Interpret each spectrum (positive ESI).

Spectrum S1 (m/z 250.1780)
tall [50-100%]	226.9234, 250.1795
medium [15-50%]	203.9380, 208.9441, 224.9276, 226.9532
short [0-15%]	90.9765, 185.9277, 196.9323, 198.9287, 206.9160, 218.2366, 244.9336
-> Ion formula C13H25NNaO2+; adduct and structure open. Another ion of the same compound would help confirm this. Some main peaks are unassigned, so the spectrum may be mixed. It comes off at 797 s.

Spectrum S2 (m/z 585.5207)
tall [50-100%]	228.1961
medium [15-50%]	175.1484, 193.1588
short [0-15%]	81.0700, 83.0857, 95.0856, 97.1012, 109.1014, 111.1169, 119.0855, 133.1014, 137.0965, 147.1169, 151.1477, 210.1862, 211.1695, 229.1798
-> Candidate ion formulas, none certain: C34H69N2O5+ (94% of fragment height). Under C34H69N2O5+: main product ions: 229.1798 C13H25O3+, 228.1961 C13H26NO2+, 211.1695 C13H23O2+, 193.1588 C13H21O+, 175.1484 C13H19+, 151.1477 C11H19+, 147.1169 C11H15+, 119.0855 C9H11+, 109.1014 C8H13+, 97.1012 C7H13+, 95.0856 C7H11+, 83.0857 C6H11+, 81.0700 C6H9+. It comes off at 754 s.

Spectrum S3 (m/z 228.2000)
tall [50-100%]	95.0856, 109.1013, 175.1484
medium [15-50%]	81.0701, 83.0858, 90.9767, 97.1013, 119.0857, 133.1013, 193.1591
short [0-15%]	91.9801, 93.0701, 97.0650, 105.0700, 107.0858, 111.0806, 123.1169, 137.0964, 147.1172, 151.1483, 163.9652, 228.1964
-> Not annotated. It comes off at 739 s.

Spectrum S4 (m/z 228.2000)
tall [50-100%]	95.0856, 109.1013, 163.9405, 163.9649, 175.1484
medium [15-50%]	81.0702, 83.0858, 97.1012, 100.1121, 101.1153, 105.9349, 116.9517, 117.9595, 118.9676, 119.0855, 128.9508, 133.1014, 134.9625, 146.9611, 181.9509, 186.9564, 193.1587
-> No confident match or formula. It comes off at 796 s.

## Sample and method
Source given for the study: environmental samples
MS platform: Q Exactive
Study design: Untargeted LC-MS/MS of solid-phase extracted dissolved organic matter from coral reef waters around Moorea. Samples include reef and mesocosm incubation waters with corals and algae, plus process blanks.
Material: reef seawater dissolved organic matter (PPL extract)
Extract: solid-phase extraction (PPL)
Setting: coral reef, Moorea
Project: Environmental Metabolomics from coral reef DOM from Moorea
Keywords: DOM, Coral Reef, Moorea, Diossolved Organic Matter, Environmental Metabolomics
